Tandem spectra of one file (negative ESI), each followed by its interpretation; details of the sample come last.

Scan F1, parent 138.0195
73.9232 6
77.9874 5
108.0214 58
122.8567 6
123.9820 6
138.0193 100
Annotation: Likely formula C6H5NO3 ([M-H]-, ion C6H4NO3-). tR 677 s. Energy setting: 35.

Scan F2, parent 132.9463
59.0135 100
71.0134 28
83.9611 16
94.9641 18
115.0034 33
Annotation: Not annotated. tR 677 s. Energy setting: 35.

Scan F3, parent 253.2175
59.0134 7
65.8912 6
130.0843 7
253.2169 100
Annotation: Best ion formula, uncertain: C16H29O2-. This scan alone may not settle the call. tR 677 s. Energy setting: 35.

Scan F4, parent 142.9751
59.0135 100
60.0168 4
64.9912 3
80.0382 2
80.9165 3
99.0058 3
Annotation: Best ion formula, uncertain: C2H4ClO5-. This ion alone may not settle the call. The spectrum may be mixed. tR 677 s. Energy setting: 35.

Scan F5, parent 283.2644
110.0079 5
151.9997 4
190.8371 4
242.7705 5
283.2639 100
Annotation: Best ion formula, uncertain: C18H35O2-. tR 677 s. Energy setting: 35.

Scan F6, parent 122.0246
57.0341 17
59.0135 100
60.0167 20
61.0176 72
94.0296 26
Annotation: Likely formula C6H5NO2 ([M-H]-, ion C6H4NO2-). tR 677 s. Energy setting: 35.

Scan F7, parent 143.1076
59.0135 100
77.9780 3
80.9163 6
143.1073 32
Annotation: Likely formula C8H16O2 ([M-H]-, ion C8H15O2-). tR 678 s. Energy setting: 35.
Candidates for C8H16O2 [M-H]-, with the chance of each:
- Hexyl acetate, CCCCCCOC(C)=O 0.25
- something else 0.75

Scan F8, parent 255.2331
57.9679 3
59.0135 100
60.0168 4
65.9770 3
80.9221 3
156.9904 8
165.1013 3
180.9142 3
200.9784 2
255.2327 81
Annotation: Likely formula C16H32O2 ([M-H]-, ion C16H31O2-). This scan alone may not settle the call. tR 678 s. Energy setting: 35.
Candidates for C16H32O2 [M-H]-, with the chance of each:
- Tetradecyl acetate, CCCCCCCCCCCCCCOC(C)=O 0.11
- tetradecan-2-yl acetate, CCCCCCCCCCCCC(C)OC(C)=O 0.03
- something else 0.86

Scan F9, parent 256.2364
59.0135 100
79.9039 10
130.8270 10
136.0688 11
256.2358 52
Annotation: Likely formula C16H32O2 ([M-H]-, ion C16H31O2-). What was isolated is the M+1 isotope of that ion. tR 679 s. Energy setting: 35.

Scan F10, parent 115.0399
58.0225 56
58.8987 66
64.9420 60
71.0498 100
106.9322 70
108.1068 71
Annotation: Best ion formula, uncertain: C5H7O3-. This scan alone may not settle the call. Some main peaks are unassigned, so the spectrum may be mixed. The spectrum may be mixed. tR 679 s. Energy setting: 35.

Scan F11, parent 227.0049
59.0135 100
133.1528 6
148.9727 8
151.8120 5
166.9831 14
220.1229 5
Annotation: Ranked ion formulas (unconfirmed): C6H11O5S2-, score 0.09. The spectrum may be mixed. tR 680 s. Energy setting: 35.

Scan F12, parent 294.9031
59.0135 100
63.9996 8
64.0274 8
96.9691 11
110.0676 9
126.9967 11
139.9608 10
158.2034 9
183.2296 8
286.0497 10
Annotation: Reads as salt cluster ion (C4H6O8ClK2-). This scan alone may not settle the call. tR 680 s. Energy setting: 35.

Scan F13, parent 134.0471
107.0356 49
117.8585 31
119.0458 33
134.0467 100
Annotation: Best ion formula, uncertain: C5H4N5-. tR 681 s. Energy setting: 35.

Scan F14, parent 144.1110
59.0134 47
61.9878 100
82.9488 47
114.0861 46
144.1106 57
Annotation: Best ion formula, uncertain: C8H15O2-. What was isolated is the M+1 isotope of that ion. tR 681 s. Energy setting: 35.

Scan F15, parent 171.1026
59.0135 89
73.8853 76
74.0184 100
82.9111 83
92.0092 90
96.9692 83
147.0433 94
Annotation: Best ion formula, uncertain: C9H15O3-. This scan alone may not settle the call. Some main peaks are unassigned, so the spectrum may be mixed. tR 681 s. Energy setting: 35.

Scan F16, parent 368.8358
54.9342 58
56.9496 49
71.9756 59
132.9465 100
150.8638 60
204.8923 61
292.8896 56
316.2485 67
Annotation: Reads as inorganic or metal-containing ion. tR 681 s. Energy setting: 35.

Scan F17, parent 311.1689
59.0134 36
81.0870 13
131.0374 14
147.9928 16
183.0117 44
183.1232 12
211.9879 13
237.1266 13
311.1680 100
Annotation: Best ion formula, uncertain: C17H27O3S-. This scan alone may not settle the call. The spectrum may be mixed. tR 681 s. Energy setting: 35.

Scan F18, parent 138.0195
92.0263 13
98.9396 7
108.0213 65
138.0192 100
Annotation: Likely formula C6H5NO3 ([M-H]-, ion C6H4NO3-). tR 682 s. Energy setting: 35.

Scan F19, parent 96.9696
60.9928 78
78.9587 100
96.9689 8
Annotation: Likely formula CH3ClO3 ([M-H]-, ion CH2ClO3-). This scan alone may not settle the call. tR 682 s. Energy setting: 35.
Candidates, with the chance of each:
- chloromethanetriol, OC(O)(O)Cl as [M-H]- 0.28
- Carbonic acid, O=C(O)O as [M+Cl]- 0.04
- something else 0.68

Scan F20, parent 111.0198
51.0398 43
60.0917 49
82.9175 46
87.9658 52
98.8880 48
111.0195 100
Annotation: Reads as inorganic or metal-containing ion. tR 682 s. Energy setting: 35.

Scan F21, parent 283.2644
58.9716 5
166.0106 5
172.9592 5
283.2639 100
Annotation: Best ion formula, uncertain: C18H35O2-. tR 682 s. Energy setting: 35.

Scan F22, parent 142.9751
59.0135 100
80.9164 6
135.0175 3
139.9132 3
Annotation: Best ion formula, uncertain: C2H4ClO5-. This ion alone may not settle the call. The spectrum may be mixed. tR 682 s. Energy setting: 35.

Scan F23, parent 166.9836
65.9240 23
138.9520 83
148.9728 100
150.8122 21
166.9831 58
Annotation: Reads as inorganic or metal-containing ion. tR 683 s. Energy setting: 35.

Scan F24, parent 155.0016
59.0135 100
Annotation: Best ion formula, uncertain: C3H7O5S-. The call may need more than this one scan. tR 683 s. Energy setting: 35.
Candidates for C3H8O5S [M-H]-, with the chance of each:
- LLQ, O=S(=O)(O)CC(O)CO 0.45
- 2,2-dihydroxypropane-1-sulfonic acid, CC(O)(O)CS(=O)(=O)O 0.03
- something else 0.52

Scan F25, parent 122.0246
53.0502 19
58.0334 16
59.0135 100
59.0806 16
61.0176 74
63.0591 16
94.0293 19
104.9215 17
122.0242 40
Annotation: Best ion formula, uncertain: C6H4NO2-. This scan alone may not settle the call. tR 683 s. Energy setting: 35.

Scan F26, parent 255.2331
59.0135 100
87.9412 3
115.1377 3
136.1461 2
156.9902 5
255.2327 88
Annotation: Likely formula C16H32O2 ([M-H]-, ion C16H31O2-). tR 683 s. Energy setting: 35.
Candidates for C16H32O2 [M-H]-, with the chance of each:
- Tetradecyl acetate, CCCCCCCCCCCCCCOC(C)=O 0.23
- tetradecan-2-yl acetate, CCCCCCCCCCCCC(C)OC(C)=O 0.04
- something else 0.73

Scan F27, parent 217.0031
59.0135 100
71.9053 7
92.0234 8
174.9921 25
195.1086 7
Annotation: Ranked ion formulas (unconfirmed): C4H11O6P2-, score 0.15. Neutral losses: C2H2O to 174.9921. tR 684 s. Energy setting: 35.

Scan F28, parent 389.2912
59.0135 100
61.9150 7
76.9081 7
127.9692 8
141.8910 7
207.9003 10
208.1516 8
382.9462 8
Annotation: Best ion formula, uncertain: C21H41O6-. tR 684 s. Energy setting: 35.

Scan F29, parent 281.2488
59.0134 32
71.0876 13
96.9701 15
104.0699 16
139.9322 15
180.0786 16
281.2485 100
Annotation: Best ion formula, uncertain: C18H33O2-. This scan alone may not settle the call. tR 685 s. Energy setting: 35.

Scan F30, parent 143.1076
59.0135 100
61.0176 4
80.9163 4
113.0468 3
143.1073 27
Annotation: Likely formula C8H16O2 ([M-H]-, ion C8H15O2-). tR 685 s. Energy setting: 35.
Candidates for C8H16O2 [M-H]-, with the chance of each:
- octanoate, CCCCCCCC(=O)O 0.27
- Hexyl acetate, CCCCCCOC(C)=O 0.06
- something else 0.67

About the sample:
Organism: Vibrio cholerae
Acquired on: Thermo Fusion Orbitrap
Sample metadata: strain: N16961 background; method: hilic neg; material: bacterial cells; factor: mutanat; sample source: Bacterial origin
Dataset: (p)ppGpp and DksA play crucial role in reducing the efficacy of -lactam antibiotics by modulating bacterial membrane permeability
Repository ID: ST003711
